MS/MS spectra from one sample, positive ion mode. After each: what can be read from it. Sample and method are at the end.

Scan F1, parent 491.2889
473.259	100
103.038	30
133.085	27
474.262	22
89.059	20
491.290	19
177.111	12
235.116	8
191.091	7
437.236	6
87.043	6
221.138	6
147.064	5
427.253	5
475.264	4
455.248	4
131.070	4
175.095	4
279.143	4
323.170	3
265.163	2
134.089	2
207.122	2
Ion formula probably C28H44O5P+. The call may need more than this one scan. Retention 2.7 min.

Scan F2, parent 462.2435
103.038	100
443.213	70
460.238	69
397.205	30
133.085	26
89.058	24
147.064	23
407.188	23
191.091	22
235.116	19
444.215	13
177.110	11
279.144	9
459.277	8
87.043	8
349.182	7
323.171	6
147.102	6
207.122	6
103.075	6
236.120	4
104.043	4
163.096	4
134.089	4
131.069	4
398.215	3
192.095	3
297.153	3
Small ions: 147.102 C7H15O3+, 103.038 C4H7O3+. Formula: undetermined. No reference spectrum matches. Retention 2.7 min.

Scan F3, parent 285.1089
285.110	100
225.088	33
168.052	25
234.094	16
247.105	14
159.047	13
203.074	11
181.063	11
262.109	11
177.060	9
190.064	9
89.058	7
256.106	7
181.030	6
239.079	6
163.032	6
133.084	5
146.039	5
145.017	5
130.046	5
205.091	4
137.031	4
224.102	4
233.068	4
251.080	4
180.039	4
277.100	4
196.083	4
Ion formula probably C15H18NaO4+. A better scan would help confirm this. Retention 2.8 min.

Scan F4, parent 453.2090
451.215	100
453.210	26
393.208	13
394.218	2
Ion formula C18H38KO10+; adduct and structure open. This ion alone may not settle the call. Much of the strong signal is not assigned to this ion. Retention 2.6 min.

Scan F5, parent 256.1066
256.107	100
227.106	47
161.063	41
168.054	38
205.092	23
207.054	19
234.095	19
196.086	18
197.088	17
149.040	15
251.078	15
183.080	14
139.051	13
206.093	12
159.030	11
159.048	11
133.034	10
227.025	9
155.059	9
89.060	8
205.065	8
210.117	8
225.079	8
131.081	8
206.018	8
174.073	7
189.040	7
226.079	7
Neutral losses: C2H4O2 to 196.086. Small ions: 131.081 C5H11N2O2+, 89.060 C4H9O2+. Commonly read as 89.060 (polyethylene glycol unit), though other structures fit. Formula: undetermined. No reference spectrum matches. Retention 2.7 min.

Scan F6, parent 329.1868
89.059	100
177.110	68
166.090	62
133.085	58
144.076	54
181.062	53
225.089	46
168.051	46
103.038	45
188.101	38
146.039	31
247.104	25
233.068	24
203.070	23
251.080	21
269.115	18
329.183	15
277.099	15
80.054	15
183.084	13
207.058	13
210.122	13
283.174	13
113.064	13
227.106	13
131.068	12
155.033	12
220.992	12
Small ions: 103.038 C4H7O3+, 89.059 C4H9O2+. Commonly read as 89.059 (polyethylene glycol unit), though other structures fit. Formula: undetermined. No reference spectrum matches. Retention 3.0 min.

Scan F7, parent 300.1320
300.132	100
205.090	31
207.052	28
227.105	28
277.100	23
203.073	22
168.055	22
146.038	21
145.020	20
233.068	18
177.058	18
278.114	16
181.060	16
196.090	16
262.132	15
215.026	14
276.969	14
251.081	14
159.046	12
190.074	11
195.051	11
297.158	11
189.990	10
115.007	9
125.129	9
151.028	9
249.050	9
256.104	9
Small ions: 168.055 C10H6N3+. Formula: undetermined. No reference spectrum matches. Retention 2.9 min.

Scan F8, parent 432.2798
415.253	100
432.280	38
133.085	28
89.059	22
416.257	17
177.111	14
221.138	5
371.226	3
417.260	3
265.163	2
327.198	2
[M+NH4]+ of C18H38O10, probably Nonaethylene glycol, OCCOCCOCCOCCOCCOCCOCCOCCOCCO. Likely class: Organooxygen compounds. (p = 0.87). Retention 2.6 min.
Fragment ions: 89.059 C4H9O2+ | 177.111 C8H17O4+ | 221.138 C10H21O5+ | 415.253 C18H39O10+ loss of NH3 | 432.280 C18H42NO10+ (precursor)
Structure candidates for C18H38O10 [M+NH4]+, most likely first: 87% Nonaethylene glycol, OCCOCCOCCOCCOCCOCCOCCOCCOCCO | 13% not listed

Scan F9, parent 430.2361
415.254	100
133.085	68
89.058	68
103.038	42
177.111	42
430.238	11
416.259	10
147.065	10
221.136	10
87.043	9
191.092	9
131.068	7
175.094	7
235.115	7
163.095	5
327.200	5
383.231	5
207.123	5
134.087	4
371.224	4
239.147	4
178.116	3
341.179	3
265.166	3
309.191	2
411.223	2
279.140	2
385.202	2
Small ions: 103.038 C4H7O3+, 87.043 C4H7O2+. Formula: undetermined. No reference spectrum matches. Retention 2.6 min.

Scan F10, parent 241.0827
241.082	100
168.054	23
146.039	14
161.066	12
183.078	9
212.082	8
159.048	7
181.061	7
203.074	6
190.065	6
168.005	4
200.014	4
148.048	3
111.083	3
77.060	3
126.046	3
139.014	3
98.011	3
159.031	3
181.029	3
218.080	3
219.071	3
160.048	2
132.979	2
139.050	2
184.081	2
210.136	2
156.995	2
Neutral losses: C2H4O2 to 181.061. Small ions: 77.060 C3H9O2+. Formula: undetermined. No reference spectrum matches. Retention 2.6 min.

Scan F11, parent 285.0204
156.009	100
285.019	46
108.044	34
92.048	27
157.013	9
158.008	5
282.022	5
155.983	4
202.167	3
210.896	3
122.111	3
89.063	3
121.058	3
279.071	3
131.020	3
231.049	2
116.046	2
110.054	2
[M+H]+ of C10H9ClN4O2S, probably Sulfachloropyridazine, Nc1ccc(S(=O)(=O)Nc2ccc(Cl)nn2)cc1. (p = 0.88). Retention 2.8 min.
Fragment ions: 92.048 C6H6N+ | 108.044 C6H6NO+ | 156.009 C4H4N4OS+• | 285.019 C10H10ClN4O2S+ (precursor)
Structure candidates for C10H9ClN4O2S [M+H]+, most likely first: 88% Sulfachloropyridazine, Nc1ccc(S(=O)(=O)Nc2ccc(Cl)nn2)cc1 | 4% Sulfaclozine, Nc1ccc(S(=O)(=O)Nc2cncc(Cl)n2)cc1 | 8% not listed

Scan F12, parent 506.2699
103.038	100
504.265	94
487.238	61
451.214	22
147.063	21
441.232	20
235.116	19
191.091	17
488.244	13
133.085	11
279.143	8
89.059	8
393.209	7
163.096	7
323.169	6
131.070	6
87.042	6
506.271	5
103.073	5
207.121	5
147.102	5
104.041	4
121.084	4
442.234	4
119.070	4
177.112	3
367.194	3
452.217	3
Small ions: 103.038 C4H7O3+, 89.059 C4H9O2+. Formula: undetermined. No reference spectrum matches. Retention 2.7 min.

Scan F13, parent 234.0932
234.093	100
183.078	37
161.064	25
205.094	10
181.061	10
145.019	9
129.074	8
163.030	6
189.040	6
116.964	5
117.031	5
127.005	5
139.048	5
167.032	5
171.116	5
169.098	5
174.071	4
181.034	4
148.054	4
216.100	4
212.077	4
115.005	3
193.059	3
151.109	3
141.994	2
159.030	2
Neutral losses: C2H4O2 to 174.071. Small ions: 171.116 C13H15+. Formula: undetermined. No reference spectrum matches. Retention 2.6 min.

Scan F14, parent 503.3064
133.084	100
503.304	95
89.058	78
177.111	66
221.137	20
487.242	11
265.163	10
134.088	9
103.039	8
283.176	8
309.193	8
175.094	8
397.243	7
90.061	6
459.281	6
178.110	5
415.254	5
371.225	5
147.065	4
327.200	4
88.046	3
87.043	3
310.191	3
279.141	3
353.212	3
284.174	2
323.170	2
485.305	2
Ion formula C22H47O12+; adduct and structure open. A better scan would help confirm this. Retention 2.8 min.

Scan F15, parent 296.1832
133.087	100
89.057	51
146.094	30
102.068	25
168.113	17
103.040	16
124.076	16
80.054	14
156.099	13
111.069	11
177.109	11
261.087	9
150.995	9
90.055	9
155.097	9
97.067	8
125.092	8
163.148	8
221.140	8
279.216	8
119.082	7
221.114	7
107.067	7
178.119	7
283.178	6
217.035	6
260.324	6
Small ions: 103.040 C4H7O3+, 90.055 C3H8NO2+. Formula: undetermined. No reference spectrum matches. Retention 3.0 min.

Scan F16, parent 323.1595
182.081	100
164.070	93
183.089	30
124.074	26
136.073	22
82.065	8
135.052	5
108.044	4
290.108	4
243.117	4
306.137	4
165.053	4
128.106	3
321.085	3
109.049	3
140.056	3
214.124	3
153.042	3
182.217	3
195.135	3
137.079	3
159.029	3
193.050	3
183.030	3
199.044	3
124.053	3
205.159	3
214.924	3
Ion formula probably C16H23N2O5+. (p = 0.51). Retention 2.8 min.
Fragment ions: 82.065 C5H8N+ | 108.044 C6H6NO+ | 164.070 C9H10NO2+ | 182.081 C9H12NO3+ | 183.089 C9H13NO3+•

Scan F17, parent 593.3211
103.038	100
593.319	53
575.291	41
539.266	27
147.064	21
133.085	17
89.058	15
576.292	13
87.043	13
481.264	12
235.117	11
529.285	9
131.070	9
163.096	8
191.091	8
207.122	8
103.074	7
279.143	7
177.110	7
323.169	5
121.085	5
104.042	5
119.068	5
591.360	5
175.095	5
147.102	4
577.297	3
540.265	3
Small ions: 121.085 C5H13O3+, 103.038 C4H7O3+. Formula: undetermined. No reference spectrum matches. Retention 2.9 min.

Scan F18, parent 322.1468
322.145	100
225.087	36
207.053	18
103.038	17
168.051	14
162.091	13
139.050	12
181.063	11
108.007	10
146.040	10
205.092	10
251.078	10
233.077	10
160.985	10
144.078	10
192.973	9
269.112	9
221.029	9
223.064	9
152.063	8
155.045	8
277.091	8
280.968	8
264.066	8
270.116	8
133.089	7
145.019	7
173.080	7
Small ions: 139.050 C6H7N2O2+, 103.038 C4H7O3+. Formula: undetermined. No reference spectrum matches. Retention 3.0 min.

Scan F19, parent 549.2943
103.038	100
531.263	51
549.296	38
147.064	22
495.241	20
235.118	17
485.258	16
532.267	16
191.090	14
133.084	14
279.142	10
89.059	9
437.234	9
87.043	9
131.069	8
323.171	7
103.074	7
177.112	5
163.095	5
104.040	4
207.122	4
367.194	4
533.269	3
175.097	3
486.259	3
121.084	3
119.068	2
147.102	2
Small ions: 103.038 C4H7O3+, 89.059 C4H9O2+, 87.043 C4H7O2+. Formula: undetermined. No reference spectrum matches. Retention 2.8 min.

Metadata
Sample origin: Homo sapiens
Acquired on: maXis impact HD
Method: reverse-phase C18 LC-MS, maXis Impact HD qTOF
Extract: 90% ethanol-water
Material: stool (fecal swab)
Project: American Gut Phase 1 - Metabolomics
